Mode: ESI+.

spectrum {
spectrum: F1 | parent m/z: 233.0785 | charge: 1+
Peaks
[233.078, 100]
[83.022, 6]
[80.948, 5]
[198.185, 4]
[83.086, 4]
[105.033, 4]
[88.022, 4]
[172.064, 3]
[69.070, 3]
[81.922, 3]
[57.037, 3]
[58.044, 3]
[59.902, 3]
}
Ion formula probably C11H14NaO4+. This scan alone may not settle the call. Observed at 3.9 min.

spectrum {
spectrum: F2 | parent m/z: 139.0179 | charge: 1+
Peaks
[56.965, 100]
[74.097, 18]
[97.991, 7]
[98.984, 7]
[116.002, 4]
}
Reads as inorganic or metal-containing ion. Confidence 0.80. Observed at 4.0 min.

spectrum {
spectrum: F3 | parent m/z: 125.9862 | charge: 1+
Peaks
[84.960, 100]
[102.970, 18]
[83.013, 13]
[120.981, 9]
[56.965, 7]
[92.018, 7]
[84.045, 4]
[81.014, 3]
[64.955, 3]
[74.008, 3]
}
Reads as calcium adduct ion (CaC3H4NO2+). Confidence 0.65. Observed at 4.0 min.

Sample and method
Organism: Leptospira
Acquired on: Q Exactive
Preparation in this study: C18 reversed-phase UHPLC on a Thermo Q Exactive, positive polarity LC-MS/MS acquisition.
Sample: method: C18 RP-UHPLC Q Exactive positive mode; medium: EMJH medium
